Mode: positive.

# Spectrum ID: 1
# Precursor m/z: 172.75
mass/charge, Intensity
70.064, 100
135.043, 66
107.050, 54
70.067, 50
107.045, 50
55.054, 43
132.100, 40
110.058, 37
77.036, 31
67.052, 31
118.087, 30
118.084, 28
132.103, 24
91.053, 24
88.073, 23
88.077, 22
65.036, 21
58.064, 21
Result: No annotation. Retention time: 4.0 min.

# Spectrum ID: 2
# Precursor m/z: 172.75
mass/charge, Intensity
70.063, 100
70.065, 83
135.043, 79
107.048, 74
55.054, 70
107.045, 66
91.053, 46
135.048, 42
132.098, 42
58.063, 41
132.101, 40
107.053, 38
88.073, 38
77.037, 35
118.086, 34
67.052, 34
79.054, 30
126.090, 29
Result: Unassigned. Retention time: 4.0 min.

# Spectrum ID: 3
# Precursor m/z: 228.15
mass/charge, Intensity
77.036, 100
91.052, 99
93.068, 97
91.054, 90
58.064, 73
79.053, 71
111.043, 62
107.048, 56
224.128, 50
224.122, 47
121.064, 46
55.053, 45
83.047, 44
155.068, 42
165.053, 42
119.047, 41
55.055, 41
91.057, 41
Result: By mass alone: 91.054 C7H7+, 55.055 C4H7+. Possible markers: 91.054 (benzyl or tropylium). Retention time: 4.0 min.

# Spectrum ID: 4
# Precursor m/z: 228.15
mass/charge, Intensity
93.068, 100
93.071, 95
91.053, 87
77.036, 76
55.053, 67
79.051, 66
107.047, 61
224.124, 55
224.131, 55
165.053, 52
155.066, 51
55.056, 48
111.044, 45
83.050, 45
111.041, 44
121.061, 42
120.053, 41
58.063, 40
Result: Not annotated. Retention time: 4.0 min.

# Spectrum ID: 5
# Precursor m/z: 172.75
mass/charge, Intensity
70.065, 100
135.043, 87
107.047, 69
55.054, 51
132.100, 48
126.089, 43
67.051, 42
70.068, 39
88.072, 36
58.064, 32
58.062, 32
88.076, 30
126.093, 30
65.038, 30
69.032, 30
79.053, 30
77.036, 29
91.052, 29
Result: Not annotated. Retention time: 4.0 min.

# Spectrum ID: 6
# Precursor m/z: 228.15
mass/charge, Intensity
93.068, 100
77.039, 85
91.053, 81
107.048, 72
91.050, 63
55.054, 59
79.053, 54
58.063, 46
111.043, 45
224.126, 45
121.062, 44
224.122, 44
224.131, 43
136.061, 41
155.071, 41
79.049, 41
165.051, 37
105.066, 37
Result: By mass alone: 77.039 C6H5+. Retention time: 4.0 min.

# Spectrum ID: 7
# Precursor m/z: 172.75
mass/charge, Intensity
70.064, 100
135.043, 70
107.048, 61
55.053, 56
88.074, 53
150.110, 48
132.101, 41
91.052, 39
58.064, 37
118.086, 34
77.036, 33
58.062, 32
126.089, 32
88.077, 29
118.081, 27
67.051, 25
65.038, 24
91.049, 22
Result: Not annotated. Retention time: 4.0 min.

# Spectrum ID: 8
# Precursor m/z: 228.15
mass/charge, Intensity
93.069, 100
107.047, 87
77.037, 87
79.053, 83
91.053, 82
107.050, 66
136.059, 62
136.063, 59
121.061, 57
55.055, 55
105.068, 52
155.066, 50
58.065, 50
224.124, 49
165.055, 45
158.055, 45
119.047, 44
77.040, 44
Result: By mass alone: 58.065 C3H8N+, 55.055 C4H7+. Retention time: 4.0 min.

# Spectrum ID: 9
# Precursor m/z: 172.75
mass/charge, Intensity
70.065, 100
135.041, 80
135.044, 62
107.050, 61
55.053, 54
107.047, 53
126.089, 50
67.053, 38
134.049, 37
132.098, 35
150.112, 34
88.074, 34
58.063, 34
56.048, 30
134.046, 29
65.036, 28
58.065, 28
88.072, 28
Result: Unassigned. Retention time: 4.0 min.

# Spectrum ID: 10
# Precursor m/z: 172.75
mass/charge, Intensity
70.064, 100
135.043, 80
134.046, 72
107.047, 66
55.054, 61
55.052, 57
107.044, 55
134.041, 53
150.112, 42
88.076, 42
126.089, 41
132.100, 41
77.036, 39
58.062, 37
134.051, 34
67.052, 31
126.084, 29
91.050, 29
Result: Not annotated. Retention time: 4.0 min.

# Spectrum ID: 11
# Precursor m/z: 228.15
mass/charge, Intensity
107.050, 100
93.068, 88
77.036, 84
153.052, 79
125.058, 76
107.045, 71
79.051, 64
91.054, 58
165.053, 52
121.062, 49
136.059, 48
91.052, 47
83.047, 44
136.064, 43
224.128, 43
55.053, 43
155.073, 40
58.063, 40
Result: By mass alone: 91.054 C7H7+. Possible markers: 91.054 (benzyl or tropylium). Retention time: 4.0 min.

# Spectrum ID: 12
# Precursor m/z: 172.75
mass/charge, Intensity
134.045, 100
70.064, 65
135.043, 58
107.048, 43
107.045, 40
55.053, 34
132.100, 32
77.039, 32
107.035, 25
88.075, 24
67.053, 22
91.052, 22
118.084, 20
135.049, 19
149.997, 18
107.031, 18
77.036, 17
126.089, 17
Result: Unknown. Retention time: 4.0 min.

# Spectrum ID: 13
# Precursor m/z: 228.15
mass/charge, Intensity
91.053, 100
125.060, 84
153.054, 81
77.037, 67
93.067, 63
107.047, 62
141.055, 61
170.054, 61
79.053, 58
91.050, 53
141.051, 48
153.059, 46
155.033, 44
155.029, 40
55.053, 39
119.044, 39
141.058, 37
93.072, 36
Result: Unassigned. Retention time: 4.0 min.

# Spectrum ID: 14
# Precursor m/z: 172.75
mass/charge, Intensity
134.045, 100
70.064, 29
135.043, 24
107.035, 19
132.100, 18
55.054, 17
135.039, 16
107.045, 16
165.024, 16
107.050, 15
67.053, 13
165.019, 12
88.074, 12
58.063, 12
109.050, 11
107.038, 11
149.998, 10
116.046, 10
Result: No confident match or formula. Retention time: 4.1 min.

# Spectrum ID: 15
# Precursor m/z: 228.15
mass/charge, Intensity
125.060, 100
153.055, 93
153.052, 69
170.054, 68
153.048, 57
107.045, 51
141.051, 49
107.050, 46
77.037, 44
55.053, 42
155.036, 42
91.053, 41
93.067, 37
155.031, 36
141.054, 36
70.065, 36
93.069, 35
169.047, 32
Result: By mass alone: 70.065 C4H8N+. Possible markers: 70.065 (proline immonium). Retention time: 4.1 min.

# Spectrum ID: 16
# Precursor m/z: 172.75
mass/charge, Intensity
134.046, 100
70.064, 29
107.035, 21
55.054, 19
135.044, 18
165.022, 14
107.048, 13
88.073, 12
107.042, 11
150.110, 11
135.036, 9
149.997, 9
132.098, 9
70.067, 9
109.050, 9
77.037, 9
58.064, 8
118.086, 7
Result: Unassigned. Retention time: 4.1 min.

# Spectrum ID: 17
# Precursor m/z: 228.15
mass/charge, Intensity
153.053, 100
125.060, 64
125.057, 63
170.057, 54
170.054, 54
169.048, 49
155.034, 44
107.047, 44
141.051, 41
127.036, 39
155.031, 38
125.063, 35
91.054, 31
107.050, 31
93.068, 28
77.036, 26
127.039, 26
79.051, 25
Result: By mass alone: 91.054 C7H7+. Possible markers: 91.054 (benzyl or tropylium). Retention time: 4.1 min.

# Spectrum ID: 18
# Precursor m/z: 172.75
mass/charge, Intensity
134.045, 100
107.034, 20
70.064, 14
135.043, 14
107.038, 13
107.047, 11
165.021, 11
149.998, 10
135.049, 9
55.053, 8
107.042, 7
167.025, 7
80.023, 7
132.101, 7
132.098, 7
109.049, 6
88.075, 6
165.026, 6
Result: Unassigned. Retention time: 4.1 min.

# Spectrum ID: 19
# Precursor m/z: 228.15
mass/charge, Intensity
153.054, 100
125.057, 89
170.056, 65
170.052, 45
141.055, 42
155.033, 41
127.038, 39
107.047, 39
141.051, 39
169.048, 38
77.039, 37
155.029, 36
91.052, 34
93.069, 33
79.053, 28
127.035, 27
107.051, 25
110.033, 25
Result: By mass alone: 77.039 C6H5+. Retention time: 4.1 min.

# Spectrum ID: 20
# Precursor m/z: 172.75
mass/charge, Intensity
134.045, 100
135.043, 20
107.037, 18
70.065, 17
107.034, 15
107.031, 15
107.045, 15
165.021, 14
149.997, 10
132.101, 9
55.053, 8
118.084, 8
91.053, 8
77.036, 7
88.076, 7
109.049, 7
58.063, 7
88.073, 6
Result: Unassigned. Retention time: 4.1 min.

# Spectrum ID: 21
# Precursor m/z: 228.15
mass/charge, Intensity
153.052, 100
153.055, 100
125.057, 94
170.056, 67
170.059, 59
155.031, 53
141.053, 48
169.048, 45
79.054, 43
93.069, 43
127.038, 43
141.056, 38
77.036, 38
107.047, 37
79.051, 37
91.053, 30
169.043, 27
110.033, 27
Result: By mass alone: 79.054 C6H7+. Retention time: 4.1 min.

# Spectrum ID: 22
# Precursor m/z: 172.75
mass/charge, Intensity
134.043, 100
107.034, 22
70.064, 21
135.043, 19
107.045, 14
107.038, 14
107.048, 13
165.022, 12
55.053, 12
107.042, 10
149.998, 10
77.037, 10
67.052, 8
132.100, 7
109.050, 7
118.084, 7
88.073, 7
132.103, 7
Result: Unknown. Retention time: 4.1 min.

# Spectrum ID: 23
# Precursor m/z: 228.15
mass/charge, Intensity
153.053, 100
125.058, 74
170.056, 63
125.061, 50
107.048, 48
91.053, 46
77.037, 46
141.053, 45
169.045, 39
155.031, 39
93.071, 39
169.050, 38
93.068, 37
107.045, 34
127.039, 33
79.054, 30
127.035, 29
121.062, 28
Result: No confident match or formula. Retention time: 4.1 min.

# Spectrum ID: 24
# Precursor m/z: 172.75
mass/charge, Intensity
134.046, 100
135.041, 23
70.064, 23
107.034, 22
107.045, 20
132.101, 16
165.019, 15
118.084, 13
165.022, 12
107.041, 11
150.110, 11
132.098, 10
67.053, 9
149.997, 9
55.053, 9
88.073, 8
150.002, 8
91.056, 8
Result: No annotation. Retention time: 4.1 min.

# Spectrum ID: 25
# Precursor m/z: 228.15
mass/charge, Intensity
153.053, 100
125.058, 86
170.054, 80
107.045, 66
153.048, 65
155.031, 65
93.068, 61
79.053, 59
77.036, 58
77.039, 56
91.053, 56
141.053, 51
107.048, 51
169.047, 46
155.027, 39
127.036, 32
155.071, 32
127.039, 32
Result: By mass alone: 77.039 C6H5+. Retention time: 4.1 min.

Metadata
Source given for the study: Water
Method: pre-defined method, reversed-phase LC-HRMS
Material: river water passive sampler extract
MassIVE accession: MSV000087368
